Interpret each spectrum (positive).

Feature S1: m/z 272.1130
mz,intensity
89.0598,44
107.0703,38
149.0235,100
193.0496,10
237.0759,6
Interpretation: [M+NH4]+ of C12H14O6; best candidate, uncertain: 2-[2-(2-hydroxyethoxy)ethoxycarbonyl]benzoic acid, O=C(O)c1ccccc1C(=O)OCCOCCO. Confidence 0.65. Retention 270 s.
Structure candidates for C12H14O6 [M+NH4]+, most likely first: 2-[2-(2-hydroxyethoxy)ethoxycarbonyl]benzoic acid, O=C(O)c1ccccc1C(=O)OCCOCCO 65% | not listed 35%
Peak formulas, by exact mass: 89.0598 C4H9O2+ | 107.0703 C4H11O3+ | 149.0235 C8H5O3+ | 193.0496 C10H9O4+ (C2H9NO2 lost) | 237.0759 C12H13O5+ (H2O + NH3 lost)

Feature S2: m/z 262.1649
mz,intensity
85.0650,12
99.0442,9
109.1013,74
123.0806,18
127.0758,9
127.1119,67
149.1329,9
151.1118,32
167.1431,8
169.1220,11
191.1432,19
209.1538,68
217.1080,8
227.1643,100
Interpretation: Best ion formula, uncertain: C12H24NO5+. A better scan would help confirm this. Confidence 0.66. Retention 290 s.
Peak formulas, by exact mass: 85.0650 C5H9O+ | 99.0442 C5H7O2+ | 109.1013 C8H13+ | 123.0806 C8H11O+ | 127.0758 C7H11O2+ | 127.1119 C8H15O+ | 149.1329 C11H17+ | 151.1118 C10H15O+ | 167.1431 C11H19O+ (CH5NO4 lost) | 169.1220 C10H17O2+ (C2H7NO3 lost) | 217.1080 C10H17O5+ (C2H7N lost)

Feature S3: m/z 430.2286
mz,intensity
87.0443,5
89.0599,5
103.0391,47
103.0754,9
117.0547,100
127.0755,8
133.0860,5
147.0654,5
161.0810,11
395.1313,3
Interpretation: [M+NH4]+ of C17H32O11, probably COC(=O)COCCOCCOCCOCCOCCOCCOCC(=O)O. Likely class: Carboxylic acids and derivatives. Confidence 0.73. Retention 272 s.
Structure candidates for C17H32O11 [M+NH4]+, most likely first: COC(=O)COCCOCCOCCOCCOCCOCCOCC(=O)O 73% | not listed 27%
Peak formulas, by exact mass: 87.0443 C4H7O2+ | 89.0599 C4H9O2+ | 103.0391 C4H7O3+ | 103.0754 C5H11O2+ | 117.0547 C5H9O3+ from *CCOCC(=O)OC | 127.0755 C7H11O2+ | 133.0860 C6H13O3+ | 147.0654 C6H11O4+ | 161.0810 C7H13O4+ from *CCOCCOCC(=O)OC

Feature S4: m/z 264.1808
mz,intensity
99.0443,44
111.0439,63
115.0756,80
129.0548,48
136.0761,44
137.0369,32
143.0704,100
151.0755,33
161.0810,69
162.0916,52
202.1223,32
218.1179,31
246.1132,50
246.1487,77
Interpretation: Composition C12H26NO5+; not identified further. A better scan would help confirm this. Confidence 0.98. Retention 261 s.
Peak formulas, by exact mass: 99.0443 C5H7O2+ | 111.0439 C6H7O2+ | 115.0756 C6H11O2+ | 129.0548 C6H9O3+ | 143.0704 C7H11O3+ | 151.0755 C9H11O2+ | 161.0810 C7H13O4+ | 162.0916 C10H12NO+

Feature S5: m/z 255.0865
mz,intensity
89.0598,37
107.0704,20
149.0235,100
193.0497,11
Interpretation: [M+H]+ of C12H14O6; best candidate, uncertain: 2-[2-(2-hydroxyethoxy)ethoxycarbonyl]benzoic acid, O=C(O)c1ccccc1C(=O)OCCOCCO. Likely class: Benzene and substituted derivatives. Confidence 0.57. Retention 271 s.
Structure candidates for C12H14O6 [M+H]+, most likely first: 2-[2-(2-hydroxyethoxy)ethoxycarbonyl]benzoic acid, O=C(O)c1ccccc1C(=O)OCCOCCO 57% | bis(2-hydroxyethyl) benzene-1,2-dicarboxylate, O=C(OCCO)c1ccccc1C(=O)OCCO 5% | not listed 38%
Peak formulas, by exact mass: 89.0598 C4H9O2+ | 107.0704 C4H11O3+ | 149.0235 C8H5O3+ | 193.0497 C10H9O4+ (C2H6O2 lost)

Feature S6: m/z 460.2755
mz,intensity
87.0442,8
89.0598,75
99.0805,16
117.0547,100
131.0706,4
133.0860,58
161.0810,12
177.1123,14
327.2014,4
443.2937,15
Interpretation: [M+NH4]+ of C19H38O11, probably COC(=O)COCCOCCOCCOCCOCCOCCOCCOCCO. Likely class: Carboxylic acids and derivatives. Confidence 0.72. Retention 278 s.
Structure candidates for C19H38O11 [M+NH4]+, most likely first: COC(=O)COCCOCCOCCOCCOCCOCCOCCOCCO 72% | O=C(O)CCOCCOCCOCCOCCOCCOCCOCCOCCO 5% | not listed 23%
Peak formulas, by exact mass: 87.0442 C4H7O2+ | 89.0598 C4H9O2+ from *CCOCCO | 99.0805 C6H11O+ | 117.0547 C5H9O3+ | 133.0860 C6H13O3+ from *CCOCCOCCO | 161.0810 C7H13O4+ | 177.1123 C8H17O4+ from *CCOCCOCCOCCO | 327.2014 C14H31O8+

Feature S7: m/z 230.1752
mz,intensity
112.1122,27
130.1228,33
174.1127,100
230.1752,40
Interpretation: [M+H]+ of C12H23NO3, probably Icaridin, CCC(C)OC(=O)N1CCCCC1CCO. Confidence 0.81. Retention 286 s.
Structure candidates for C12H23NO3 [M+H]+, most likely first: Icaridin, CCC(C)OC(=O)N1CCCCC1CCO 81% | not listed 19%
Peak formulas, by exact mass: 112.1122 C7H14N+ | 130.1228 C7H16NO+ from *N1CCCCC1CCO | 174.1127 C8H16NO3+ from *OC(=O)N1CCCCC1CCO | 230.1752 C12H24NO3+ precursor

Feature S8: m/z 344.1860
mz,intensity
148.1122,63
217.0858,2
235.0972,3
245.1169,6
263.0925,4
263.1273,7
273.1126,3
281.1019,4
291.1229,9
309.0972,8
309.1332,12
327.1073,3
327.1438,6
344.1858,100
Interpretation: Best ion formula, uncertain: C20H26NO4+. Confidence 0.83. Retention 254 s.
Peak formulas, by exact mass: 148.1122 C10H14N+ | 235.0972 C13H15O4+ | 245.1169 C15H17O3+ (C5H9NO lost) | 263.1273 C15H19O4+ (C5H7N lost) | 273.1126 C16H17O4+ (C4H9N lost) | 344.1858 C20H26NO4+ precursor

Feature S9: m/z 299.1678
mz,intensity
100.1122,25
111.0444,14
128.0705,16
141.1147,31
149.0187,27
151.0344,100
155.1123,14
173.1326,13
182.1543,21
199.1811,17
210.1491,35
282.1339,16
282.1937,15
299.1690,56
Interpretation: Best ion formula, uncertain: C16H27O3S+. A better scan would help confirm this. Some main peaks are unassigned, so the spectrum may be mixed. Retention 269 s.

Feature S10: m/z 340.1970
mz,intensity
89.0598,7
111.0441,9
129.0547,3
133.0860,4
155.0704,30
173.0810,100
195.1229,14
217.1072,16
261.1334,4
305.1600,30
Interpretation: Tentatively O=C(O)CCCCC(=O)OCCOCCOCCOCCO or a related isomer (C14H26O8, [M+NH4]+). Confidence 0.52. Retention 262 s.
Structure candidates for C14H26O8 [M+NH4]+, most likely first: O=C(O)CCCCC(=O)OCCOCCOCCOCCO 27% | bis[2-(2-hydroxyethoxy)ethyl] hexanedioate, O=C(CCCCC(=O)OCCOCCO)OCCOCCO 6% | not listed 67%
Peak formulas, by exact mass: 89.0598 C4H9O2+ | 111.0441 C6H7O2+ | 133.0860 C6H13O3+ | 155.0704 C8H11O3+ | 173.0810 C8H13O4+ | 195.1229 C8H19O5+ | 305.1600 C14H25O7+ (H2O + NH3 lost)

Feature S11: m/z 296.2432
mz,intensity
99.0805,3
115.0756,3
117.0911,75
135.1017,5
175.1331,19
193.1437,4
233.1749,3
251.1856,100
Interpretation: [M+NH4]+ of C14H30O5; best candidate, uncertain: CCOCC(C)OCC(C)OCC(C)OCC(C)O. Likely class: Organooxygen compounds. Confidence 0.62. Retention 281 s.
Structure candidates for C14H30O5 [M+NH4]+, most likely first: CCOCC(C)OCC(C)OCC(C)OCC(C)O 62% | 2-[2-[2-(2-ethoxypropoxy)propoxy]propoxy]propan-1-ol, CCOC(C)COC(C)COC(C)COC(C)CO 6% | not listed 32%
Peak formulas, by exact mass: 117.0911 C6H13O2+ | 135.1017 C6H15O3+ | 251.1856 C12H27O5+ (C2H7N lost)

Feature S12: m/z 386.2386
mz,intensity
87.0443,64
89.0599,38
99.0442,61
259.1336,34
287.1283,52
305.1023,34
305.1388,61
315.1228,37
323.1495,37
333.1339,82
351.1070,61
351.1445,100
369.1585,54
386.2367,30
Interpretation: Likely formula C16H32O9 ([M+NH4]+, ion C16H36NO9+). Some main peaks are unassigned, so the spectrum may be mixed. Retention 273 s.

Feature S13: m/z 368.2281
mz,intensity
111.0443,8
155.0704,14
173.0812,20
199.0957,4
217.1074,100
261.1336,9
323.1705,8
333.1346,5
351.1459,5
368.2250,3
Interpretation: Composition C16H34NO8+; not identified further. Some main peaks are unassigned, so the spectrum may be mixed. Retention 256 s.

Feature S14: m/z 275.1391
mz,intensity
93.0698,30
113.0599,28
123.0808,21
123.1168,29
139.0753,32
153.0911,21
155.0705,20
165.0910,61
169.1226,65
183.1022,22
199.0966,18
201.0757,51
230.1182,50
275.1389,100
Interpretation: Best ion formula, uncertain: C15H19N2O3+. Confidence 0.67. Retention 263 s.
Peak formulas, by exact mass: 93.0698 C7H9+ | 113.0599 C6H9O2+ | 123.0808 C8H11O+ | 123.1168 C9H15+ | 139.0753 C8H11O2+ | 153.0911 C9H13O2+ | 155.0705 C8H11O3+ | 165.0910 C10H13O2+ | 183.1022 C10H15O3+ (C5H4N2 lost) | 230.1182 C14H16NO2+ (CH3NO lost) | 275.1389 C15H19N2O3+ precursor

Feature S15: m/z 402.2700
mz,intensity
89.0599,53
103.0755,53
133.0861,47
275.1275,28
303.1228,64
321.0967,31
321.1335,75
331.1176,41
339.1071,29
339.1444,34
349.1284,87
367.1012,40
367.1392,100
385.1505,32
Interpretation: Likely formula C17H36O9 ([M+NH4]+, ion C17H40NO9+). Some main peaks are unassigned, so the spectrum may be mixed. Retention 258 s.

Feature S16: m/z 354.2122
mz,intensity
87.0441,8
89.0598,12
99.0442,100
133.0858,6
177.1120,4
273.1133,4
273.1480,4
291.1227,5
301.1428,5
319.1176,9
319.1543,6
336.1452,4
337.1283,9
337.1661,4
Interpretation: Tentatively C=CC(=O)OCCOCCOCCOCCOCCOCCO or a related isomer (C15H28O8, [M+NH4]+). Confidence 0.51. Retention 288 s.
Structure candidates for C15H28O8 [M+NH4]+, most likely first: C=CC(=O)OCCOCCOCCOCCOCCOCCO 23% | not listed 77%
Peak formulas, by exact mass: 87.0441 C4H7O2+ | 89.0598 C4H9O2+ | 99.0442 C5H7O2+ | 133.0858 C6H13O3+

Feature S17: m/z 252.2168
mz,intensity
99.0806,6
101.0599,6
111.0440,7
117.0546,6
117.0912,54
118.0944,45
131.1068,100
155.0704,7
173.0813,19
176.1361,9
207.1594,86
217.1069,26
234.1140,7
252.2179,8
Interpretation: Likely formula C12H26O4 ([M+NH4]+, ion C12H30NO4+). Confidence 0.80. Retention 286 s.
Peak formulas, by exact mass: 99.0806 C6H11O+ | 101.0599 C5H9O2+ | 117.0546 C5H9O3+ | 117.0912 C6H13O2+ | 131.1068 C7H15O2+ | 207.1594 C10H23O4+ (C2H7N lost) | 252.2179 C12H30NO4+ precursor

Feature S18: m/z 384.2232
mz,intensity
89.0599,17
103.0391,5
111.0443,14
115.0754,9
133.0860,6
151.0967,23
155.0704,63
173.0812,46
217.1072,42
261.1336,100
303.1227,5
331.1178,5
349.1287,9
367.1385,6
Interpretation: Likely formula C16H30O9 ([M+NH4]+, ion C16H34NO9+). Confidence 1.00. Retention 274 s.
Peak formulas, by exact mass: 89.0599 C4H9O2+ | 103.0391 C4H7O3+ | 111.0443 C6H7O2+ | 115.0754 C6H11O2+ | 133.0860 C6H13O3+ | 151.0967 C6H15O4+ | 155.0704 C8H11O3+ | 173.0812 C8H13O4+

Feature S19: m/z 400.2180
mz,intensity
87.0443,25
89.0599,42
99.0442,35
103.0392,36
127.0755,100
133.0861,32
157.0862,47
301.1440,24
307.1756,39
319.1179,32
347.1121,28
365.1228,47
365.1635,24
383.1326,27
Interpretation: Likely formula C16H30O10 ([M+NH4]+, ion C16H34NO10+). Confidence 0.88. Retention 269 s.
Peak formulas, by exact mass: 87.0443 C4H7O2+ | 89.0599 C4H9O2+ | 99.0442 C5H7O2+ | 103.0392 C4H7O3+ | 127.0755 C7H11O2+ | 133.0861 C6H13O3+ | 157.0862 C8H13O3+ | 307.1756 C14H27O7+ (C2H7NO3 lost)

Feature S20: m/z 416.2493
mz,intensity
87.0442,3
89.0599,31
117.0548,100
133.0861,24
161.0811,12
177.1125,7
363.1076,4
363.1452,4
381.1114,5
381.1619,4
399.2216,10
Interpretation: Tentatively COC(=O)COCCOCCOCCOCCOCCOCCOCCO or a related isomer (C17H34O10, [M+NH4]+). Confidence 0.52. Retention 265 s.
Structure candidates for C17H34O10 [M+NH4]+, most likely first: COC(=O)COCCOCCOCCOCCOCCOCCOCCO 38% | not listed 62%
Peak formulas, by exact mass: 89.0599 C4H9O2+ | 117.0548 C5H9O3+ | 133.0861 C6H13O3+ | 161.0811 C7H13O4+ | 177.1125 C8H17O4+ | 399.2216 C17H35O10+ (NH3 lost)

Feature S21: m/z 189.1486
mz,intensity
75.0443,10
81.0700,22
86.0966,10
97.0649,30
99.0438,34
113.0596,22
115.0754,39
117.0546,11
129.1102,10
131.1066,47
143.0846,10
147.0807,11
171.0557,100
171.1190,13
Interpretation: Fragments with one fitting formula: 131.1066 C7H15O2+, 117.0546 C5H9O3+, 115.0754 C6H11O2+, 75.0443 C3H7O2+. No formula scored well. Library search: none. Retention 279 s.

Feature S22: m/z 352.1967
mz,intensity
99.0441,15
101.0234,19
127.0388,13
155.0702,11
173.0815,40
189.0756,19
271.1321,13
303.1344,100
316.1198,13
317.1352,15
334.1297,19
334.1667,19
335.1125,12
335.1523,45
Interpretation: Best ion formula, uncertain: C15H30NO8+. The call may need more than this one scan. Some main peaks are unassigned, so the spectrum may be mixed. Retention 276 s.

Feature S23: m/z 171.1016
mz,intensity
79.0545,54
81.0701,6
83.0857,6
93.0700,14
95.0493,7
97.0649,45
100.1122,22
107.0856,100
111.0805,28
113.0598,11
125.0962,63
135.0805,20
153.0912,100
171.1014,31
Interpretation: Likely formula C9H14O3 ([M+H]+, ion C9H15O3+). Confidence 0.87. Retention 259 s.
Peak formulas, by exact mass: 79.0545 C6H7+ (C3H8O3 lost) | 81.0701 C6H9+ (C3H6O3 lost) | 83.0857 C6H11+ (C3H4O3 lost) | 93.0700 C7H9+ (C2H6O3 lost) | 95.0493 C6H7O+ (C3H8O2 lost) | 97.0649 C6H9O+ (C3H6O2 lost) | 107.0856 C8H11+ (CH2O2 + H2O lost) | 111.0805 C7H11O+ (C2H4O2 lost) | 113.0598 C6H9O2+ (C3H6O lost) | 125.0962 C8H13O+ (CH2O2 lost) | 135.0805 C9H11O+ (2 H2O lost) | 153.0912 C9H13O2+ (H2O lost) | 171.1014 C9H15O3+ precursor

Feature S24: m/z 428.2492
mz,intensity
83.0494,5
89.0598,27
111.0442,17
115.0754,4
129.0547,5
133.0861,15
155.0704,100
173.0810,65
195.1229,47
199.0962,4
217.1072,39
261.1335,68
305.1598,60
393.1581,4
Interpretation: Tentatively O=C(O)CCCCC(=O)OCCOCCOCCOCCOCCOCCO or a related isomer (C18H34O10, [M+NH4]+). Confidence 0.51. Retention 288 s.
Structure candidates for C18H34O10 [M+NH4]+, most likely first: O=C(O)CCCCC(=O)OCCOCCOCCOCCOCCOCCO 38% | not listed 62%
Peak formulas, by exact mass: 83.0494 C5H7O+ | 89.0598 C4H9O2+ | 111.0442 C6H7O2+ | 129.0547 C6H9O3+ | 133.0861 C6H13O3+ | 155.0704 C8H11O3+ | 173.0810 C8H13O4+ | 195.1229 C8H19O5+ | 217.1072 C10H17O5+

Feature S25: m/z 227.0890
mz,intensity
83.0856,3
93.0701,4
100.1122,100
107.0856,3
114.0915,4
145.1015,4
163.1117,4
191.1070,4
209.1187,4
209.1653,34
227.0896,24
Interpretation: Composition C9H16NaO5+; not identified further. Another ion of the same compound would help confirm this. Some main peaks are unassigned, so the spectrum may be mixed. Retention 266 s.

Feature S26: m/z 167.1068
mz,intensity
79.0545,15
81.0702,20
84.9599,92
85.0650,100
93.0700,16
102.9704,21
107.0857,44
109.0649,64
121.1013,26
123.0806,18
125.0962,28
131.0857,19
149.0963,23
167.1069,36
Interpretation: Likely formula C10H14O2 ([M+H]+, ion C10H15O2+). Confidence 0.82. Retention 260 s.
Peak formulas, by exact mass: 79.0545 C6H7+ (C4H8O2 lost) | 81.0702 C6H9+ (C4H6O2 lost) | 85.0650 C5H9O+ (C5H6O lost) | 93.0700 C7H9+ (C3H6O2 lost) | 107.0857 C8H11+ (C2H4O2 lost) | 109.0649 C7H9O+ (C3H6O lost) | 121.1013 C9H13+ (CH2O2 lost) | 123.0806 C8H11O+ (C2H4O lost) | 125.0962 C8H13O+ (C2H2O lost) | 131.0857 C10H11+ (2 H2O lost) | 149.0963 C10H13O+ (H2O lost) | 167.1069 C10H15O2+ precursor

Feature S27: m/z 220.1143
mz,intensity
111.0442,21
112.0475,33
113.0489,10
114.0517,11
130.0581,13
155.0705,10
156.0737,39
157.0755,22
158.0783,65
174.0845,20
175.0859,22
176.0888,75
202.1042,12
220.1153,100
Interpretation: Precursor loses H2O to 202.1042. No formula scored well. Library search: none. Retention 285 s.

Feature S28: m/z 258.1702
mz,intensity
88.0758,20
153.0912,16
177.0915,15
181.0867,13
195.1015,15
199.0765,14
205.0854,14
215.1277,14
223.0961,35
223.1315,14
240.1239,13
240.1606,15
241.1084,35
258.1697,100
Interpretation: Best ion formula, uncertain: C13H24NO4+. Confidence 0.81. Retention 254 s.
Peak formulas, by exact mass: 88.0758 C4H10NO+ | 153.0912 C9H13O2+ | 177.0915 C11H13O2+ (C2H11NO2 lost) | 181.0867 C10H13O3+ (C3H11NO lost) | 195.1015 C11H15O3+ (C2H9NO lost) | 215.1277 C11H19O4+ (C2H5N lost) | 240.1606 C13H22NO3+ (H2O lost) | 258.1697 C13H24NO4+ precursor

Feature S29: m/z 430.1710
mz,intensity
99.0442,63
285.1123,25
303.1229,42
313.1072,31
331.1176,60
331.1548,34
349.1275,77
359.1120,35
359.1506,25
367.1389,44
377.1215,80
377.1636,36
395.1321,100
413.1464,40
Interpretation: Likely formula C19H24O10 ([M+NH4]+, ion C19H28NO10+). Confidence 0.97. Retention 252 s.
Peak formulas, by exact mass: 99.0442 C5H7O2+ | 285.1123 C17H17O4+ | 303.1229 C17H19O5+ | 313.1072 C18H17O5+ | 331.1176 C18H19O6+ (CH9NO4 lost) | 349.1275 C18H21O7+ (CH7NO3 lost) | 359.1120 C19H19O7+ (H9NO3 lost) | 367.1389 C18H23O8+ (CH5NO2 lost)

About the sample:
Source given for the study: environmental samples
MS platform: Q Exactive
Study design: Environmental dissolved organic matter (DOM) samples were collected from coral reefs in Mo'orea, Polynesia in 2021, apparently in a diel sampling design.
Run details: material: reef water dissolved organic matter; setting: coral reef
Project: Moorea2021 Diel PearlJam Recharge
